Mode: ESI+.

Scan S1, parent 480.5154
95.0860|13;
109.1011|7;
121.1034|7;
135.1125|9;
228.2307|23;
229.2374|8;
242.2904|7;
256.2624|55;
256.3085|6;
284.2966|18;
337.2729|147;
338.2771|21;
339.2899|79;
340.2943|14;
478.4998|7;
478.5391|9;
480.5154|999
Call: Best ion formula, uncertain: C32H66NO+. The call may need more than this one scan. It comes off at 787 s.

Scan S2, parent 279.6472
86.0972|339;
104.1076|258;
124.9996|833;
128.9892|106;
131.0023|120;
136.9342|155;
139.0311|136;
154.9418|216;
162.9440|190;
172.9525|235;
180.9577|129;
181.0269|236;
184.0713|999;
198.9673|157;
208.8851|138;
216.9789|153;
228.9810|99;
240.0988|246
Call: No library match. No confident formula. It comes off at 794 s.

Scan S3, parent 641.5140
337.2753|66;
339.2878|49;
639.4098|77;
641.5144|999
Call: Best ion formula, uncertain: C41H69O5+. Estimated probability 0.78. It comes off at 730 s.

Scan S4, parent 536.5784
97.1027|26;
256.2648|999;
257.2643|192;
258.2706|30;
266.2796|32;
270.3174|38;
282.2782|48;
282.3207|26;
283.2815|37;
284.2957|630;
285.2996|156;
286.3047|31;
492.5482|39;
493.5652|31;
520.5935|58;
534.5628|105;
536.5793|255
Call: Best ion formula, uncertain: C36H74NO+. Estimated probability 0.69. It comes off at 773 s.
Possible structures for C36H73NO [M+H]+ (probability): N-octadecyloctadecanamide, CCCCCCCCCCCCCCCCCCNC(=O)CCCCCCCCCCCCCCCCC, p=13%; CCCCCCCCCCCCCCCCCCCCNC(=O)CCCCCCCCCCCCCCC (in silico), p=13%; none of these, p=74%

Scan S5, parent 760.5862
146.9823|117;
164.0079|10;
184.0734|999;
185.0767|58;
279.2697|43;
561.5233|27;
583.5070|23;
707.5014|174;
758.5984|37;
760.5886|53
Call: C42H83NO8P+; most likely C42H82NO8P as [M+H]+. No structure assigned. Likely class: Glycerophospholipids. Estimated probability 0.96. It comes off at 671 s.

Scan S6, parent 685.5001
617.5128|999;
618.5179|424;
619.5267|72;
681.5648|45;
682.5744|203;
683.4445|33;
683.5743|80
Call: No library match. Ranked ion formulas (unconfirmed): C46H69O2S+ (score 0.10, explains 63%). It comes off at 756 s.

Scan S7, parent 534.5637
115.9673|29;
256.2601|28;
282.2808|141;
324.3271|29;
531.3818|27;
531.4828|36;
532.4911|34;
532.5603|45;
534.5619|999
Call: [M+H]+ of C36H71NO; a weak lead is N-octadecyloctadec-9-enamide, CCCCCCCCC=CCCCCCCCC(=O)NCCCCCCCCCCCCCCCCCC or something close to it. It comes off at 738 s.

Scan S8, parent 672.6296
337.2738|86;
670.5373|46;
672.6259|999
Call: Likely the lipid Cer 42:1;O2 (C42H83NO3, [M+Na]+). Another ion of the same compound would help confirm this. Estimated probability 0.81. It comes off at 691 s.

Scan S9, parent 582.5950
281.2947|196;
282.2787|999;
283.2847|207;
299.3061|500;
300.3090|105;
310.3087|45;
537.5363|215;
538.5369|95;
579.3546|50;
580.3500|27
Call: Likely N-[2-(hexadecanoylamino)ethyl]octadecanamide, CCCCCCCCCCCCCCCCCC(=O)NCCNC(=O)CCCCCCCCCCCCCCC or a close isomer (C36H72N2O2, [M+NH4]+). Estimated probability 0.71. It comes off at 719 s.
Possible structures for C36H72N2O2 [M+NH4]+ (probability): N-[2-(hexadecanoylamino)ethyl]octadecanamide, CCCCCCCCCCCCCCCCCC(=O)NCCNC(=O)CCCCCCCCCCCCCCC, p=71%; none of these, p=29%

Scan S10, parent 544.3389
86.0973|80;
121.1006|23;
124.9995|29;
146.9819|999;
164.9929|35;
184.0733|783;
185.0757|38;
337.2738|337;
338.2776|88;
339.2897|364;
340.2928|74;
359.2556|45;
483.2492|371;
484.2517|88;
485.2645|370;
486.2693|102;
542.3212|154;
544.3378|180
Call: Best ion formula, uncertain: C28H51NO7P+. A better scan would help confirm this. Estimated probability 0.84. It comes off at 789 s.

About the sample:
Source given for the study: food metagenome
Instrument: maXis
Preparation in this study: Food samples extracted and analysed by untargeted LC-MS/MS on a Bruker maXis qTOF; injection volume and dilution vary between runs.
Run details: material: Veal_NS_raw
Title: Qemistree Food data set with inputs
MassIVE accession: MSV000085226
